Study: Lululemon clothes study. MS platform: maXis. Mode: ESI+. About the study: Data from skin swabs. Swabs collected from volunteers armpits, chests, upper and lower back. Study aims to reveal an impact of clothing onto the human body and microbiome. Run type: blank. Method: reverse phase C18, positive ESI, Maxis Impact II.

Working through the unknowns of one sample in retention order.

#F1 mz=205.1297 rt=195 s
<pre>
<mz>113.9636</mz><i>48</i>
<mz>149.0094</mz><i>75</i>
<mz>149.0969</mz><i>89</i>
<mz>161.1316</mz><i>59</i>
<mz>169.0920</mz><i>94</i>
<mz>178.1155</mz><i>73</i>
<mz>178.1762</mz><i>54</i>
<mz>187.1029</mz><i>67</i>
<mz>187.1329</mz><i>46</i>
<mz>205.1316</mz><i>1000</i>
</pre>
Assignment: Tentative composition C10H18N2NaO+. A better scan would help confirm this.

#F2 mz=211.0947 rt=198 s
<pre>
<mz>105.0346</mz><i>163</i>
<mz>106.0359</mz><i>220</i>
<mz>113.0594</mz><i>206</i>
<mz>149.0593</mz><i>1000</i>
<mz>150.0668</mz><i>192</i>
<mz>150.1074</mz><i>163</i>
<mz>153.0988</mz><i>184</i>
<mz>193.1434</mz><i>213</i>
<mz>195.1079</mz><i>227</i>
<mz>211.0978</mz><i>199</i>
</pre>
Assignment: [M+H]+ of C11H14O4, probably 2-(2-Hydroxyethoxy)ethyl benzoate, O=C(OCCOCCO)c1ccccc1. Likely class: Benzene and substituted derivatives. A better scan would help confirm this.
Peak assignments: 105.0346 C7H5O+ benzoyl | 113.0594 C6H9O2+ loss of C5H6O2 | 149.0593 C9H9O2+ (*CCOC(=O)c1ccccc1) | 211.0978 C11H15O4+ precursor
Possible structures for C11H14O4 [M+H]+ (probability): 2-(2-Hydroxyethoxy)ethyl benzoate, O=C(OCCOCCO)c1ccccc1: 0.71 | other: 0.29

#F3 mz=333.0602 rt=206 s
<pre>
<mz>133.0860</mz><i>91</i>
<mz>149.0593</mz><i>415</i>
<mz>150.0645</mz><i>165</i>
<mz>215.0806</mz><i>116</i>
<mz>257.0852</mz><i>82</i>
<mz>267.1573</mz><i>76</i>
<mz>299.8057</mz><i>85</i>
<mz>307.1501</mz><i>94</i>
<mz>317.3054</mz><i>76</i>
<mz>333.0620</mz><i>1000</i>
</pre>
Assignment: Tentatively Sulfadimethoxine, COc1cc(NS(=O)(=O)c2ccc(N)cc2)nc(OC)n1 (C12H14N4O4S, [M+Na]+). Likely class: Benzene and substituted derivatives. Another ion of the same compound would help confirm this.
Peak assignments: 149.0593 C9H9O2+ loss of C3H5N4NaO2S | 215.0806 C10H12N2NaO2+ loss of C2H2N2O2S | 333.0620 C12H14N4NaO4S+ precursor

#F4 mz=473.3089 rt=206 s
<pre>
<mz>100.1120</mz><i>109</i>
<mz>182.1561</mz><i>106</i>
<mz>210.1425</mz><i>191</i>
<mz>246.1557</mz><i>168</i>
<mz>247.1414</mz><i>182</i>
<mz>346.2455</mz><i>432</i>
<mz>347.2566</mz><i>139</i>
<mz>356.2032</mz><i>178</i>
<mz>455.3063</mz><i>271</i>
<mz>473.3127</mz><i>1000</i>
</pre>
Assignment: Fragments with one fitting formula: 100.1120 C6H14N+. No confident formula. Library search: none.

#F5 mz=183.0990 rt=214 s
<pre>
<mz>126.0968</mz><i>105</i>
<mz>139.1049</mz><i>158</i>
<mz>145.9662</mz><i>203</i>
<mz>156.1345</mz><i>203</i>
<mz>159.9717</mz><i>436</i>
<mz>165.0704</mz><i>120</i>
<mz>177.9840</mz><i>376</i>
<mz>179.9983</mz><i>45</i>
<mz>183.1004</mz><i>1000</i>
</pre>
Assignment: Reads as inorganic or metal-containing ion. A better scan would help confirm this.

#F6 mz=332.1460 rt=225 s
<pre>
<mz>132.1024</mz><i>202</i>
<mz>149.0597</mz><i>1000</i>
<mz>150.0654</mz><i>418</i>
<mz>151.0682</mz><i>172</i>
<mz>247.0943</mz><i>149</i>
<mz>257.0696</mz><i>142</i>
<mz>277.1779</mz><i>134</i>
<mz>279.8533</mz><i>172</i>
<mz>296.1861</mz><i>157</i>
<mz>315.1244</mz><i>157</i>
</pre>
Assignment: Ion formula C18H22NO5+; adduct and structure open. A better scan would help confirm this.
Peak assignments: 132.1024 C6H14NO2+ | 149.0597 C9H9O2+ loss of C9H13NO3 | 247.0943 C14H15O4+ loss of C4H7NO | 315.1244 C18H19O5+ loss of NH3
Possible structures for C18H18O5 [M+NH4]+ (probability): Diethylene glycol dibenzoate, O=C(OCCOCCOC(=O)c1ccccc1)c1ccccc1: 0.30 | other: 0.70

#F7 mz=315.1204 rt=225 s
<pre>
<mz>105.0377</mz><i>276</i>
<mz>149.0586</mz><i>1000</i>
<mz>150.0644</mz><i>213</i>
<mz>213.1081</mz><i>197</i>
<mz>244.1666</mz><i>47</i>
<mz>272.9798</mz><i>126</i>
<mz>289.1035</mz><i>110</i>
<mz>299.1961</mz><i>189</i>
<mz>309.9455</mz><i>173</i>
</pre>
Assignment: Tentative composition C18H19O5+. A better scan would help confirm this.

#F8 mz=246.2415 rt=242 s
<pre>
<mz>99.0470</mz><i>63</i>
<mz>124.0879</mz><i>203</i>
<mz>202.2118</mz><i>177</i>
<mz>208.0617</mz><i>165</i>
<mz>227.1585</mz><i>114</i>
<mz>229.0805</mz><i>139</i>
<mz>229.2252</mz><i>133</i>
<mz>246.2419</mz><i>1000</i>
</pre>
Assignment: Tentative composition C14H32NO2+. A better scan would help confirm this.

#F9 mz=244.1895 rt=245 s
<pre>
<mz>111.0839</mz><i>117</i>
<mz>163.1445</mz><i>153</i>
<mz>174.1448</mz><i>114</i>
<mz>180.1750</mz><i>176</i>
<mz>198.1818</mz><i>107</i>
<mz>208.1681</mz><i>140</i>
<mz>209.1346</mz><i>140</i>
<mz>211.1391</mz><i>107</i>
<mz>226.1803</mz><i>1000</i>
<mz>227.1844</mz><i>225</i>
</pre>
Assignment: Likely N-Undecanoylglycine, CCCCCCCCCCC(=O)NCC(=O)O or a close isomer (C13H25NO3, [M+H]+).
Peak assignments: 180.1750 C12H22N+ loss of CH2O2 + H2O | 208.1681 C13H22NO+ loss of 2 H2O | 226.1803 C13H24NO2+ loss of H2O
Possible structures for C13H25NO3 [M+H]+ (probability): N-Undecanoylglycine, CCCCCCCCCCC(=O)NCC(=O)O: 0.71 | other: 0.29

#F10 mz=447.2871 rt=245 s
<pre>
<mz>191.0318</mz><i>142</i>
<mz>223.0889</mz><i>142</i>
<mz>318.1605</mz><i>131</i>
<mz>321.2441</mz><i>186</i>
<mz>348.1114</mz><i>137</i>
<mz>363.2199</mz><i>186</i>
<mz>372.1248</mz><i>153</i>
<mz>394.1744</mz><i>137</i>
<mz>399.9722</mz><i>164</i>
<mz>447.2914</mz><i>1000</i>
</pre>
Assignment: Tentative composition C21H44NaO8+. Another ion of the same compound would help confirm this. Much of the strong signal is not assigned to this ion.

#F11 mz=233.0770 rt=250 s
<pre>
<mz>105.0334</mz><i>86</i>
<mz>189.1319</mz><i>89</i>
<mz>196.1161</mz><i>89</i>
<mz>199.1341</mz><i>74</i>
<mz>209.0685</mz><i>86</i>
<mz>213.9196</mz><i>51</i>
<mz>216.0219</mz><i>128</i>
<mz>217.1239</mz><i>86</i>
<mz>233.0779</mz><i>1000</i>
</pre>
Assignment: Tentative composition C11H14NaO4+. A better scan would help confirm this.

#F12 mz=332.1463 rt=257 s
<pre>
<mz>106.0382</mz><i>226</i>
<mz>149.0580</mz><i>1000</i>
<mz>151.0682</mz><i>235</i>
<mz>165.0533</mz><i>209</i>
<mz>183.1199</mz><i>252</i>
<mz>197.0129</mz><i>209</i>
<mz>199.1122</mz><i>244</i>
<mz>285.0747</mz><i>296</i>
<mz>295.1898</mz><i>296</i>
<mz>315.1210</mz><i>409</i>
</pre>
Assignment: Tentative composition C18H22NO5+. Another ion of the same compound would help confirm this. Much of the strong signal is not assigned to this ion.

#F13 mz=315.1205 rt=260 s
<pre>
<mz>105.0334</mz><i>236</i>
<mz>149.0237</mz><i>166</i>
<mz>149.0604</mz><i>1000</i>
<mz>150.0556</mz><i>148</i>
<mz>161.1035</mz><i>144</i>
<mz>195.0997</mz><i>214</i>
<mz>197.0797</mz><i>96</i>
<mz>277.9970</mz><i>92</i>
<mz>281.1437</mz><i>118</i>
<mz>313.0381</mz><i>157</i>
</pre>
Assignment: [M+H]+ of C18H18O5, probably Diethylene glycol dibenzoate, O=C(OCCOCCOC(=O)c1ccccc1)c1ccccc1. A better scan would help confirm this.
Peak assignments: 105.0334 C7H5O+ benzoyl | 149.0237 C8H5O3+ loss of C10H14O2 | 149.0604 C9H9O2+ (*CCOC(=O)c1ccccc1) | 195.0997 C11H15O3+ (*CCOCCOC(=O)c1ccccc1) | 197.0797 C10H13O4+ loss of C8H6O
Possible structures for C18H18O5 [M+H]+ (probability): Diethylene glycol dibenzoate, O=C(OCCOCCOC(=O)c1ccccc1)c1ccccc1: 0.90 | other: 0.10

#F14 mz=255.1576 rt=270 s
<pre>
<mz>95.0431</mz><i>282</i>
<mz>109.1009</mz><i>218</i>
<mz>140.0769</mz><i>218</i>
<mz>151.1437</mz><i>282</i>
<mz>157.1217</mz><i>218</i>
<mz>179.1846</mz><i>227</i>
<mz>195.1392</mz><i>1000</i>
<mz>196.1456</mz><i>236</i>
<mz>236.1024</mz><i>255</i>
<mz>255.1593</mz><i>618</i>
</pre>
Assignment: Tentative composition C14H23O4+. A better scan would help confirm this.

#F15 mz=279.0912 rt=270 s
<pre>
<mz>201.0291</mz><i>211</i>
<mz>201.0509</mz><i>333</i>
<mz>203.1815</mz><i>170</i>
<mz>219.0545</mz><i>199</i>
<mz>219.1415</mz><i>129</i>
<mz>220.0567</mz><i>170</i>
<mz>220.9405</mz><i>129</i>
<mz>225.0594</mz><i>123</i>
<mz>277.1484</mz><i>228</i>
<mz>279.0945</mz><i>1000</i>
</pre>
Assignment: Tentative composition C18H16OP+. A better scan would help confirm this.
